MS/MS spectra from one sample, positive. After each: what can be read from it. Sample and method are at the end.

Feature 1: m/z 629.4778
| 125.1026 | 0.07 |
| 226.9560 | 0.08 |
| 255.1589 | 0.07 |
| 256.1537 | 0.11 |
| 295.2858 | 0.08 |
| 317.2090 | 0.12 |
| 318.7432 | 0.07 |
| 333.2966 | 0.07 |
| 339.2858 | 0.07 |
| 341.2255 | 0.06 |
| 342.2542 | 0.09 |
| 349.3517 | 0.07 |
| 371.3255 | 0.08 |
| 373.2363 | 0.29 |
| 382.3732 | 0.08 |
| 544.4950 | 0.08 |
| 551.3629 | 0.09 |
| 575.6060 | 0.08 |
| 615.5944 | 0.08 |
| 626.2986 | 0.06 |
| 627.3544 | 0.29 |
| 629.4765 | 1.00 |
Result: Best ion formula, uncertain: C39H65O6+. RT = 11.3 min

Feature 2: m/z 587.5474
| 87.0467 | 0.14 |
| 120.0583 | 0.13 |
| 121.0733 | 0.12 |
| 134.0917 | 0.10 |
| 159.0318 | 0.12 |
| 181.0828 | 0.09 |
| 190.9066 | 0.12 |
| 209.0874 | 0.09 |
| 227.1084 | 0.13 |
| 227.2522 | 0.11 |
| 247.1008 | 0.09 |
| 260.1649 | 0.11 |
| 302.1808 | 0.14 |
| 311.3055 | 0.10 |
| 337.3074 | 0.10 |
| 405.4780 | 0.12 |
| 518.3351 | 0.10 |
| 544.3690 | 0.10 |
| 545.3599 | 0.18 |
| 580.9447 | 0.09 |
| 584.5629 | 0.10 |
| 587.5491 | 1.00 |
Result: Best ion formula, uncertain: C36H72N2NaO2+. This ion alone may not settle the call. RT = 10.2 min

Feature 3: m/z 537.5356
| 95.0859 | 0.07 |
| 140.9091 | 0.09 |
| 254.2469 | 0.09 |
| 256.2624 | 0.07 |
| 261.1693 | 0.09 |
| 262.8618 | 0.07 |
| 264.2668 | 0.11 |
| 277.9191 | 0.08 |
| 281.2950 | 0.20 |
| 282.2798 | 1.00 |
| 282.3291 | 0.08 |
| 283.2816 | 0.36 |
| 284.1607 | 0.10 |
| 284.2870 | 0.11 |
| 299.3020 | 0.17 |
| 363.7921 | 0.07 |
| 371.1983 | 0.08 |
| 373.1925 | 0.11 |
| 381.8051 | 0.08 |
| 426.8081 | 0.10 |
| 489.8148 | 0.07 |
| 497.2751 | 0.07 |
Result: Best ion formula, uncertain: C34H69N2O2+. RT = 10.3 min.
Chance of each structure for C34H68N2O2 [M+H]+: N-[2-(hexadecanoylamino)ethyl]hexadecanamide, CCCCCCCCCCCCCCCC(=O)NCCNC(=O)CCCCCCCCCCCCCCC 0.21 | 2-hexyl-N-[2-(2-hexyldecanoylamino)ethyl]decanamide, CCCCCCCCC(CCCCCC)C(=O)NCCNC(=O)C(CCCCCC)CCCCCCCC 0.04 | something else 0.75
Peaks: m/z 282.2798 C18H36NO+ | m/z 281.2950 C18H37N2+ | m/z 264.2668 C18H34N+ | m/z 256.2624 C16H34NO+ | m/z 254.2469 C16H32NO+ | m/z 95.0859 C7H11+

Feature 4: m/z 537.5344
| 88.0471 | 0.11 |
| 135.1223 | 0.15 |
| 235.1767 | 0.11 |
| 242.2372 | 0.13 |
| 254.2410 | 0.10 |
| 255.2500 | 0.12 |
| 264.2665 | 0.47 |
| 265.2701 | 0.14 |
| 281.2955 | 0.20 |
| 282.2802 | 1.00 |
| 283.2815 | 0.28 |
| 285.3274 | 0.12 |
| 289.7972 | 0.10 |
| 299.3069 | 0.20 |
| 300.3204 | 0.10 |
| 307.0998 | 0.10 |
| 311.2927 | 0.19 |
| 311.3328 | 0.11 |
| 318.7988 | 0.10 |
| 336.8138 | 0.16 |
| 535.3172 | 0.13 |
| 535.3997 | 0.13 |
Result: Best ion formula, uncertain: C34H69N2O2+. This scan alone may not settle the call. RT = 10.1 min.
Chance of each structure for C34H68N2O2 [M+H]+: N-[2-(hexadecanoylamino)ethyl]hexadecanamide, CCCCCCCCCCCCCCCC(=O)NCCNC(=O)CCCCCCCCCCCCCCC 0.24 | something else 0.76
Peaks: m/z 311.3328 C21H43O+ | m/z 311.2927 C20H39O2+ | m/z 299.3069 C18H39N2O+ | m/z 285.3274 C18H41N2+ | m/z 282.2802 C18H36NO+ | m/z 281.2955 C18H37N2+ | m/z 264.2665 C18H34N+

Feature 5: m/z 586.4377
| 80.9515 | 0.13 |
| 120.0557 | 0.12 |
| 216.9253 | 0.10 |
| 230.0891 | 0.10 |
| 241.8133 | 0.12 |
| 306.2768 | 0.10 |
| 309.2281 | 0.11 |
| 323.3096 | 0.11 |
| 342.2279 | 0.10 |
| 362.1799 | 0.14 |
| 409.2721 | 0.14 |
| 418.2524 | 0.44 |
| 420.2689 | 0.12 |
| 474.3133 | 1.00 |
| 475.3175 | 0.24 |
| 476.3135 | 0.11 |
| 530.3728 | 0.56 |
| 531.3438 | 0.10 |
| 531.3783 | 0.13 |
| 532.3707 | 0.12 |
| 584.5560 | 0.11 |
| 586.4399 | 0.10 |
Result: Best ion formula, uncertain: C38H56N3O2+. This scan alone may not settle the call. RT = 11.7 min.
Peaks: m/z 586.4399 C38H56N3O2+ precursor | m/z 530.3728 C34H48N3O2+ loss of C4H8 | m/z 474.3133 C30H40N3O2+ | m/z 418.2524 C26H32N3O2+ | m/z 306.2768 C20H36NO+ | m/z 120.0557 C6H6N3+

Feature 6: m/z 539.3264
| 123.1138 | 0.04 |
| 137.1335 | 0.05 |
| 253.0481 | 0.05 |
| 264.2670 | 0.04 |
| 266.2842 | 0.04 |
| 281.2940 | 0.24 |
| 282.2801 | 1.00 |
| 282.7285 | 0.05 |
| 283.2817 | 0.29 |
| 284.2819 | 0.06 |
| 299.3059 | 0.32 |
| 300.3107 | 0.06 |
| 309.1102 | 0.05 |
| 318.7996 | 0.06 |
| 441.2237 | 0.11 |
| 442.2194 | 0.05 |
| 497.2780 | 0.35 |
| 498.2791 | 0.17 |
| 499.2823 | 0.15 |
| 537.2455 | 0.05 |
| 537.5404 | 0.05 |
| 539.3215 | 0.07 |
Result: Best ion formula, uncertain: C31H49NaO4P+. This ion alone may not settle the call. Some main peaks are unassigned, so the spectrum may be mixed. RT = 10.4 min

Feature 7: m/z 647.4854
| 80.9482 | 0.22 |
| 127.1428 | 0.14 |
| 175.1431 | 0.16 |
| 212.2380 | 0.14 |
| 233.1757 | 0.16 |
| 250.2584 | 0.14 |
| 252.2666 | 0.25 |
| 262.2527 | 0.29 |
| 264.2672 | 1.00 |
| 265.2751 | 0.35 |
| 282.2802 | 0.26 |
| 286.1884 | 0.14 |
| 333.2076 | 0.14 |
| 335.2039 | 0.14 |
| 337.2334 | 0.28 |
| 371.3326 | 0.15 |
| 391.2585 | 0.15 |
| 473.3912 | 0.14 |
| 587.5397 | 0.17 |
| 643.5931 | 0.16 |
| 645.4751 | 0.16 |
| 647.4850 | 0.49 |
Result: Tentative formulas, best first: C34H67N2O9+ 0.10. RT = 10.5 min

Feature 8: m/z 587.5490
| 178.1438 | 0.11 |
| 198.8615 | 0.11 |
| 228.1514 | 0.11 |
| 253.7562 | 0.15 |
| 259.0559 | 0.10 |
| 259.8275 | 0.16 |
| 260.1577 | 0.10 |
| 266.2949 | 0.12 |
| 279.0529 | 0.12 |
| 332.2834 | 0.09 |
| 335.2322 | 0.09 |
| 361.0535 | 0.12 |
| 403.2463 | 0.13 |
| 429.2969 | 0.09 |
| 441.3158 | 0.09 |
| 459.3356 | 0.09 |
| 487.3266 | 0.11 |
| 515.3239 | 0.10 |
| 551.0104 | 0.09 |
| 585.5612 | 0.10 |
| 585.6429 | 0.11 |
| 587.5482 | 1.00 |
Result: Best ion formula, uncertain: C36H72N2NaO2+. This ion alone may not settle the call. RT = 10.7 min

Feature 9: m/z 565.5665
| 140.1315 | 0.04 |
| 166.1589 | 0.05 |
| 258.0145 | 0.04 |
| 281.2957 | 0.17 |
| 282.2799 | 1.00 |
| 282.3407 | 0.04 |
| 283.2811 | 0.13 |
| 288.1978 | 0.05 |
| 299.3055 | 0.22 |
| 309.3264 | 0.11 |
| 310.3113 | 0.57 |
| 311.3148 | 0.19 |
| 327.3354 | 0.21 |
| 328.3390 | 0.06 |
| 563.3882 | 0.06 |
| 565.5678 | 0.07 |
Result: [M+H]+ of C36H72N2O2; probably N-[2-(hexadecanoylamino)ethyl]octadecanamide, CCCCCCCCCCCCCCCCCC(=O)NCCNC(=O)CCCCCCCCCCCCCCC or a near isomer. RT = 10.2 min.
Chance of each structure for C36H72N2O2 [M+H]+: N-[2-(hexadecanoylamino)ethyl]octadecanamide, CCCCCCCCCCCCCCCCCC(=O)NCCNC(=O)CCCCCCCCCCCCCCC 0.71 | something else 0.29
Peaks: m/z 565.5678 C36H73N2O2+ precursor | m/z 327.3354 C20H43N2O+ | m/z 310.3113 C20H40NO+ | m/z 309.3264 C20H41N2+ | m/z 299.3055 C18H39N2O+ | m/z 282.2799 C18H36NO+ | m/z 281.2957 C18H37N2+ | m/z 166.1589 C11H20N+

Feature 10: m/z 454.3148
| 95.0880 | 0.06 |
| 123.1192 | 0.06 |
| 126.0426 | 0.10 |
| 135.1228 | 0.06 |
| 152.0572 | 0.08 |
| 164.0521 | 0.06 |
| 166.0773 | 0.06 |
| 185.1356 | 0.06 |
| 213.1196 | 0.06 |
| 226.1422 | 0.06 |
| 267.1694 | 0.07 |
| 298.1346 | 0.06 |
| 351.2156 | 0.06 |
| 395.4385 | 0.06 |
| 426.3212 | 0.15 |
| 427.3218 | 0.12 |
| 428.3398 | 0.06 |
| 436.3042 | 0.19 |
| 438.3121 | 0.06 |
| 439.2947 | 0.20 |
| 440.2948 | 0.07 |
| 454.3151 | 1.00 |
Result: Precursor loses H2O to 436.3042, CO to 426.3212. RT = 11.3 min

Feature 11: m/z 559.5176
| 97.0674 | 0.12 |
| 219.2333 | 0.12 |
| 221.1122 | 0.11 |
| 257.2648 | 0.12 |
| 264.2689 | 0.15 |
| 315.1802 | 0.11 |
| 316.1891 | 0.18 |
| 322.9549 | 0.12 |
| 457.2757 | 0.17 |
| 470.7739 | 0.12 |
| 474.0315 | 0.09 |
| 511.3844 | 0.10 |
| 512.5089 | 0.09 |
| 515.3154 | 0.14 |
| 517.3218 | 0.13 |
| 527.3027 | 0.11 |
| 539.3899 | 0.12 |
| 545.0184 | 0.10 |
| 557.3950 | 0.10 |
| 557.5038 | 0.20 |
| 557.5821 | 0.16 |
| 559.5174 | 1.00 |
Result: The ion is C34H68N2NaO2+. This ion alone may not settle the call. RT = 11.0 min

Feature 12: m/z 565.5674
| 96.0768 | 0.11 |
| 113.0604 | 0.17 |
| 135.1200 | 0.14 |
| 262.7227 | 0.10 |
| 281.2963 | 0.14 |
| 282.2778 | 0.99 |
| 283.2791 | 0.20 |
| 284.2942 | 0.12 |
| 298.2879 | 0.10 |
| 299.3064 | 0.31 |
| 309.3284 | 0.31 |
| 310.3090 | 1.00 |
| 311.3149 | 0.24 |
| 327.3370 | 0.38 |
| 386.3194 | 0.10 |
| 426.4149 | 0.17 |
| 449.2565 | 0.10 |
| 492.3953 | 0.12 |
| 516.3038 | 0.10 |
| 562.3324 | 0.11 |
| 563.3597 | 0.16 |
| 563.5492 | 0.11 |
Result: Best ion formula, uncertain: C36H73N2O2+. RT = 10.1 min.
Chance of each structure for C36H72N2O2 [M+H]+: N-[2-(hexadecanoylamino)ethyl]octadecanamide, CCCCCCCCCCCCCCCCCC(=O)NCCNC(=O)CCCCCCCCCCCCCCC 0.28 | N-[4-(hexadecanoylamino)butyl]hexadecanamide, CCCCCCCCCCCCCCCC(=O)NCCCCNC(=O)CCCCCCCCCCCCCCC 0.16 | something else 0.56
Peaks: m/z 327.3370 C20H43N2O+ | m/z 310.3090 C20H40NO+ | m/z 309.3284 C20H41N2+ | m/z 299.3064 C18H39N2O+ | m/z 284.2942 C18H38NO+ | m/z 282.2778 C18H36NO+ | m/z 281.2963 C18H37N2+ | m/z 113.0604 C6H9O2+

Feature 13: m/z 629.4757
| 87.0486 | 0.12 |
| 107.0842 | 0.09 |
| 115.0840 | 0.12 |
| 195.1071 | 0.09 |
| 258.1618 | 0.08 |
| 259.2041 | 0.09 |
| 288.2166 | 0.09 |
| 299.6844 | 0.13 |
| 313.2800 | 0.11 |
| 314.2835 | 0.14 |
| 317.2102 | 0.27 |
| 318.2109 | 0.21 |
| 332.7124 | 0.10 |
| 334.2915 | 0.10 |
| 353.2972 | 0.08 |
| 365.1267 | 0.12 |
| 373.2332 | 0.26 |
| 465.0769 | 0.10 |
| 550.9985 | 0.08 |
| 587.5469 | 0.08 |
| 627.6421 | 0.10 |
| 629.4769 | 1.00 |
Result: Best ion formula, uncertain: C37H66NaO6+. This scan alone may not settle the call. RT = 11.3 min

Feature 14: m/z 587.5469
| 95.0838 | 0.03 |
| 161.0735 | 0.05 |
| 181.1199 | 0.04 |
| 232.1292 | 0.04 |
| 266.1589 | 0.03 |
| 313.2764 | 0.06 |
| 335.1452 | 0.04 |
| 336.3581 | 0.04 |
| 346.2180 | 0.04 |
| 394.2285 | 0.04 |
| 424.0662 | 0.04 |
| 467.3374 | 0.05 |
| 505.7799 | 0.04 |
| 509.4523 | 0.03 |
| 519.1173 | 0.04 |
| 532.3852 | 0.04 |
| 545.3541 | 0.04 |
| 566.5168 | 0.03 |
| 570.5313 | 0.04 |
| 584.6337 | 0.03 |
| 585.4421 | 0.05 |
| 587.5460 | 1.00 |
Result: The ion is C36H72N2NaO2+. This ion alone may not settle the call. RT = 10.4 min

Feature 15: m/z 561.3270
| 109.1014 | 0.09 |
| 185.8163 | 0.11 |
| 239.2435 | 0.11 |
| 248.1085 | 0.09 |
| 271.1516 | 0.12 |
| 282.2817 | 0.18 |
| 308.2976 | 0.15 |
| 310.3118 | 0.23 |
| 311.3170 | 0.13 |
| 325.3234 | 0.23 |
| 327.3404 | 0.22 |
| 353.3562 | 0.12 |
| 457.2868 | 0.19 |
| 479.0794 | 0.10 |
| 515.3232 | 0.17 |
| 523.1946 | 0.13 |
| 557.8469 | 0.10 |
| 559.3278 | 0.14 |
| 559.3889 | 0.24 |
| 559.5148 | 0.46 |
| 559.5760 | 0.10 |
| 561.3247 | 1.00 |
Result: Precursor loses CH2O2 to 515.3232. Small ions: 109.1014 C8H13+. RT = 12.0 min

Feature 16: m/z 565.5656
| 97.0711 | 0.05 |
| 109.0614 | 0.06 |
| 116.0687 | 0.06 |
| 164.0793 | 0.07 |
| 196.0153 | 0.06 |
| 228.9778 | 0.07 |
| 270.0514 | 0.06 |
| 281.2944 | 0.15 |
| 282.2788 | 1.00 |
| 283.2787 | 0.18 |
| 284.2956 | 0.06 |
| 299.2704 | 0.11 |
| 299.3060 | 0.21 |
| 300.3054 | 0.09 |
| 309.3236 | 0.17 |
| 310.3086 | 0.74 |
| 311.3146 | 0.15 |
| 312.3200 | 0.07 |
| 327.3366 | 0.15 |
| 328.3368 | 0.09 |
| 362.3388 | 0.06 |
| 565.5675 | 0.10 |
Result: Best ion formula, uncertain: C36H73N2O2+. RT = 10.8 min.
Chance of each structure for C36H72N2O2 [M+H]+: N-[2-(hexadecanoylamino)ethyl]octadecanamide, CCCCCCCCCCCCCCCCCC(=O)NCCNC(=O)CCCCCCCCCCCCCCC 0.20 | N-[4-(hexadecanoylamino)butyl]hexadecanamide, CCCCCCCCCCCCCCCC(=O)NCCCCNC(=O)CCCCCCCCCCCCCCC 0.07 | something else 0.73
Peaks: m/z 565.5675 C36H73N2O2+ precursor | m/z 327.3366 C20H43N2O+ | m/z 310.3086 C20H40NO+ | m/z 299.3060 C18H39N2O+ | m/z 299.2704 C17H35N2O2+ | m/z 284.2956 C18H38NO+ | m/z 282.2788 C18H36NO+ | m/z 281.2944 C18H37N2+

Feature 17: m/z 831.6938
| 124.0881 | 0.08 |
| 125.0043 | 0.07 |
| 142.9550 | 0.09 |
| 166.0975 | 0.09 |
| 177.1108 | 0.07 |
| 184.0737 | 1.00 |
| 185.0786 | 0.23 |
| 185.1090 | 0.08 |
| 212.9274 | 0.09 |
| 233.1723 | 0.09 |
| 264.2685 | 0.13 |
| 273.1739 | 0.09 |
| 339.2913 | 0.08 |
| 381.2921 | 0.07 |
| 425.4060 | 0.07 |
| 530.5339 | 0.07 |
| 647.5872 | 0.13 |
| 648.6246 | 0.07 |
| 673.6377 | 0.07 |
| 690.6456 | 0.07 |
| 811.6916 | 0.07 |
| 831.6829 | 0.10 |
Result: Probably SM 42:1;O3, C47H95N2O7P, as [M+H]+. RT = 9.7 min.
Peaks: m/z 530.5339 C36H68NO+ | m/z 264.2685 C18H34N+ | m/z 184.0737 C5H15NO4P+

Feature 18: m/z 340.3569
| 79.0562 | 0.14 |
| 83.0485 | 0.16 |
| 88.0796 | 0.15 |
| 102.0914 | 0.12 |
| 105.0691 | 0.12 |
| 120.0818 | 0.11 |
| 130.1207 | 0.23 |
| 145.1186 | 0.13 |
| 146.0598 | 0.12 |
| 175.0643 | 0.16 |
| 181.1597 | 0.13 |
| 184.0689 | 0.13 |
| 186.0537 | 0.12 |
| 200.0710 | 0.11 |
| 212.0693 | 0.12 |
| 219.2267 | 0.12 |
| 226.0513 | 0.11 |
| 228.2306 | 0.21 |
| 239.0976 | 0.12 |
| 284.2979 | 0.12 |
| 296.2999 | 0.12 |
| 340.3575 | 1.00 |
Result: Best ion formula, uncertain: C22H46NO+. This scan alone may not settle the call. Some main peaks are unassigned, so the spectrum may be mixed. RT = 10.7 min

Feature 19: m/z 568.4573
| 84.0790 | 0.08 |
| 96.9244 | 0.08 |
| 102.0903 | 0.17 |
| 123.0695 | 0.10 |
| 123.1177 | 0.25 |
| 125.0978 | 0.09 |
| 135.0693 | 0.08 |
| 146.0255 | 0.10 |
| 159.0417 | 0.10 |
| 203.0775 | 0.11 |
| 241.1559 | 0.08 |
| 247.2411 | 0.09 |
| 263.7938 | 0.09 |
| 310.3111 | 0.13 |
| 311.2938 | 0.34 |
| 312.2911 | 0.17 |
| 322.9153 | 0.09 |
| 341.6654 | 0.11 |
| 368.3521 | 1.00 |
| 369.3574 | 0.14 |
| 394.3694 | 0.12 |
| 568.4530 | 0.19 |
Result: Best ion formula, uncertain: C33H62NO6+. RT = 8.5 min.
Peaks: m/z 568.4530 C33H62NO6+ precursor | m/z 394.3694 C25H48NO2+ | m/z 368.3521 C23H46NO2+ | m/z 312.2911 C19H38NO2+ | m/z 311.2938 C20H39O2+ | m/z 310.3111 C20H40NO+ | m/z 247.2411 C18H31+ | m/z 123.1177 C9H15+ | m/z 102.0903 C5H12NO+

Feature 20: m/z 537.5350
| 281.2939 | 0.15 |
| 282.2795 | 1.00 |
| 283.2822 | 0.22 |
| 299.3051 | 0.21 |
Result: Tentatively N-[2-(hexadecanoylamino)ethyl]hexadecanamide, CCCCCCCCCCCCCCCC(=O)NCCNC(=O)CCCCCCCCCCCCCCC or a related isomer (C34H68N2O2, [M+H]+). RT = 10.4 min.
Chance of each structure for C34H68N2O2 [M+H]+: N-[2-(hexadecanoylamino)ethyl]hexadecanamide, CCCCCCCCCCCCCCCC(=O)NCCNC(=O)CCCCCCCCCCCCCCC 0.66 | something else 0.34
Peaks: m/z 299.3051 C18H39N2O+ | m/z 282.2795 C18H36NO+ | m/z 281.2939 C18H37N2+

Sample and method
Study organism: Homo sapiens
Acquired on: maXis
Preparation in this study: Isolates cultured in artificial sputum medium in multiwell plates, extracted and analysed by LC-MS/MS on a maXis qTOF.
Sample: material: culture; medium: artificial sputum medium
Study: CF Strains ASM Media
Keywords: Cystic Fibrosis, isolates, pathogen
MassIVE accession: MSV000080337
